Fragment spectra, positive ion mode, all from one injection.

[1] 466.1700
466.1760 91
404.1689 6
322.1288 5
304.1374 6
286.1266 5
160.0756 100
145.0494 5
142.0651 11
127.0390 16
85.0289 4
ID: Neutral losses: C12H20O10 to 142.0651. Small ions: 145.0494 C6H9O4+, 142.0651 C10H8N+, 127.0390 C6H7O3+. tR 191 s.

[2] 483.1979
303.1337 100 C16H19N2O4+
285.1232 73 C16H17N2O3+
267.1128 20
ID: Likely formula C22H30N2O10 ([M+H]+, ion C22H31N2O10+). (p = 0.76). tR 192 s.

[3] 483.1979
303.1337 100 C16H19N2O4+
285.1232 71 C16H17N2O3+
267.1123 18
ID: Likely formula C22H30N2O10 ([M+H]+, ion C22H31N2O10+). (p = 0.75). tR 193 s.

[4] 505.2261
505.2263 100 precursor
487.1678 7
335.0952 20 C11H20NaO10+
333.0791 75 C11H18NaO10+
ID: Likely formula C21H38O12 ([M+Na]+, ion C21H38NaO12+). A better scan would help confirm this. (p = 0.90). tR 200 s.

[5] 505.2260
505.2257 100 precursor
335.0949 13 C11H20NaO10+
333.0789 65 C11H18NaO10+
ID: Likely formula C21H38O12 ([M+Na]+, ion C21H38NaO12+). Class: Fatty Acyls. (p = 0.85). tR 200 s.

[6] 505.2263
505.2257 100 precursor
335.0947 13 C11H20NaO10+
333.0790 69 C11H18NaO10+
ID: Likely formula C21H38O12 ([M+Na]+, ion C21H38NaO12+). (p = 0.85). tR 201 s.

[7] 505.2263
505.2259 100 precursor
335.0941 15 C11H20NaO10+
333.0789 66 C11H18NaO10+
195.1361 3 C10H20NaO2+
ID: Likely formula C21H38O12 ([M+Na]+, ion C21H38NaO12+). Class: Fatty Acyls. (p = 0.85). tR 202 s.

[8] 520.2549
520.2557 100 precursor
438.1444 3
418.1986 3
358.2011 16 C21H28NO4+
343.8045 3
340.1912 48 C21H26NO3+
178.1589 3 C12H20N+
85.9466 3
ID: Best ion formula, uncertain: C27H38NO9+. A better scan would help confirm this. (p = 0.63). tR 202 s.

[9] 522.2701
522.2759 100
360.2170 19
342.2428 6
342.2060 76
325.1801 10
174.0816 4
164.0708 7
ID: Neutral losses: C6H10O5 to 360.2170, C6H12O6 to 342.2060. Candidate ion formulas, none certain: C27H40NO9+ 0.81. Under C27H40NO9+: assigned ions: 360.2170 C21H30NO4+, 342.2428 C22H32NO2+, 342.2060 C21H28NO3+, 325.1801 C21H25O3+, 164.0708 C9H10NO2+. tR 204 s.

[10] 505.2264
505.2261 100 precursor
374.4066 1
369.3851 2
335.0938 16
333.0788 19 C11H18NaO10+
287.7832 2
277.8401 2
219.1074 2
ID: Likely formula C21H38O12 ([M+Na]+, ion C21H38NaO12+). A better scan would help confirm this. (p = 0.92). tR 205 s.

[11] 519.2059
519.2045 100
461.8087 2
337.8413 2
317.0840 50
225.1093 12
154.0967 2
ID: Candidate ion formulas, none certain: C22H32N4NaO9+ 0.09. tR 205 s.

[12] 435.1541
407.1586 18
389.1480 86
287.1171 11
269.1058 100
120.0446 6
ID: Reads as metal adduct ion. (p = 0.74). tR 207 s.

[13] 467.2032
449.1939 10
308.1131 6 C15H18NO6+
305.1497 47 C16H21N2O4+
290.1028 5 C15H16NO5+
287.1390 100 C16H19N2O3+
270.1127 20 C16H16NO3+
269.1277 8 C16H17N2O2+
261.1606 5 C15H21N2O2+
243.1497 18 C15H19N2O+
164.0704 10 C9H10NO2+
154.0862 6 C8H12NO2+
148.0755 8 C9H10NO+
146.0599 19 C9H8NO+
120.0809 4 C8H10N+
ID: Likely formula C22H30N2O9 ([M+H]+, ion C22H31N2O9+). (p = 0.86). tR 210 s.

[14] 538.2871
511.5489 7
464.2198 7
415.0765 6
386.9728 6
207.2339 6
191.1426 66 C13H19O+
175.1482 12 C13H19+
173.1325 100 C13H17+
135.0804 6 C9H11O+
133.1013 7 C10H13+
133.0498 24 C5H9O4+
131.0853 12 C10H11+
121.1017 7 C9H13+
115.0391 23 C5H7O3+
97.0286 7 C5H5O2+
87.0446 10 C4H7O2+
85.0289 10 C4H5O2+
79.0662 6
69.0343 5 C4H5O+
ID: Likely formula C24H40O12 ([M+NH4]+, ion C24H44NO12+). A better scan would help confirm this. (p = 0.84). tR 211 s.

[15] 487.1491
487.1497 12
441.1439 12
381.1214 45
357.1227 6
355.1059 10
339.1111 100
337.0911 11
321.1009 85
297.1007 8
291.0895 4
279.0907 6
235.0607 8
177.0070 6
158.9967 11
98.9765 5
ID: Neutral losses: CH2O2 to 441.1439, C5H8O4 to 355.1059. Candidate ion formulas, none certain: C19H27N4O9S+ 0.32. tR 214 s.

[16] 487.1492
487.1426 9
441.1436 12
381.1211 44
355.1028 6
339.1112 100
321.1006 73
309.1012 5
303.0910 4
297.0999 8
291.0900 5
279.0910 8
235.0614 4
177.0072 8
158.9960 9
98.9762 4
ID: Neutral losses: CH2O2 to 441.1436. Candidate ion formulas, none certain: C19H27N4O9S+ 0.50. The first would be C19H26N4O9S as [M+H]+. Under C19H27N4O9S+: fragments: 441.1436 C18H25N4O7S+, 381.1211 C15H25O9S+, 303.0910 C14H15N4O2S+, 297.0999 C11H21O7S+, 291.0900 C12H19O6S+, 279.0910 C12H15N4O2S+, 235.0614 C13H7N4O+, 158.9960 C2H7O6S+. tR 214 s.

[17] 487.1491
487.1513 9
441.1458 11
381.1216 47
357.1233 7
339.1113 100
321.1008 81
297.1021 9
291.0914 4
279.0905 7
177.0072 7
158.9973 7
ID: Candidate ion formulas, none certain: C19H27N4O9S+ 0.30. tR 216 s.

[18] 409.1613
409.1555 17
392.1560 27
377.1336 15 C18H21N2O7+ (loss of CH4O)
361.1399 23 C18H21N2O6+ (loss of CH4O2)
360.1311 100 C18H20N2O6+•
346.1162 12 C17H18N2O6+•
333.1453 4 C17H21N2O5+ (loss of C2H4O3)
332.1372 9
330.1208 33 C17H18N2O5+•
329.1122 6 C17H17N2O5+ (loss of C2H8O3)
328.1051 27 C17H16N2O5+•
303.1328 7
301.1181 98 C16H17N2O4+
300.1101 4
273.1229 14 C15H17N2O3+
271.1070 10 C15H15N2O3+
212.0916 4 C10H14NO4+
207.0523 5
168.1024 8 C9H14NO2+
154.0860 16 C8H12NO2+
136.0763 13 C8H10NO+
ID: Likely formula C19H24N2O8 ([M+H]+, ion C19H25N2O8+). A better scan would help confirm this. (p = 0.85). tR 217 s.

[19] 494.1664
494.1673 7 precursor
330.1995 5
307.0817 9 C15H15O7+
208.9316 6
170.0812 25 C8H12NO3+
163.0389 100 C9H7O3+
153.0547 55 C8H9O3+
89.0382 4 C7H5+
ID: Likely formula C23H27NO11 ([M+H]+, ion C23H28NO11+). A better scan would help confirm this. (p = 0.82). tR 217 s.
Chance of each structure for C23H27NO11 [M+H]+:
Cc1ncc(COC2OC(COC(=O)C=Cc3ccc(O)c(O)c3)C(O)C(O)C2O)c(CO)c1O (in silico), p=11%
other, p=89%

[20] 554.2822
279.1598 9 C16H23O4+
191.1435 29 C13H19O+
173.1333 15 C13H17+
165.1277 6 C11H17O+
163.1119 6 C11H15O+
148.0355 5
147.1168 100 C11H15+
145.0497 5 C6H9O4+
133.0496 35 C5H9O4+
119.0862 6 C9H11+
115.0391 25 C5H7O3+
107.0863 5 C8H11+
105.0704 7 C8H9+
99.0450 5 C5H7O2+
97.0295 13
87.0449 8 C4H7O2+
86.9164 5
81.0708 6 C6H9+
69.0344 10 C4H5O+
ID: Best ion formula, uncertain: C24H44NO13+. (p = 0.51). tR 219 s.

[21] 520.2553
520.2544 100 precursor
358.2018 26 C21H28NO4+
340.1906 43 C21H26NO3+
325.1971 2
314.1753 4 C19H24NO3+
293.2232 3
282.2445 3
187.2316 2
163.1334 2 C8H19O3+
161.1362 2
97.0234 2
81.9876 2
ID: Best ion formula, uncertain: C27H38NO9+. A better scan would help confirm this. (p = 0.56). tR 220 s.

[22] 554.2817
279.1588 8 C16H23O4+
191.1430 39 C13H19O+
189.1269 5 C13H17O+
173.1325 13 C13H17+
165.1274 10 C11H17O+
163.1113 5 C11H15O+
151.0750 4 C9H11O2+
150.0760 4 C5H12NO4+
147.1168 100 C11H15+
145.1012 7 C11H13+
133.0496 22 C5H9O4+
131.0850 4 C10H11+
115.0391 23 C5H7O3+
105.0703 8 C8H9+
99.0445 8 C5H7O2+
97.0289 9 C5H5O2+
87.0447 10 C4H7O2+
85.0290 6 C4H5O2+
69.0341 7 C4H5O+
ID: Best ion formula, uncertain: C24H44NO13+. (p = 0.51). tR 220 s.

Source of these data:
Organism: Pereskia grandifolia
MS platform: Orbitrap Fusion
Setting: botanical garden, adult live plants
Material: leaf
Title: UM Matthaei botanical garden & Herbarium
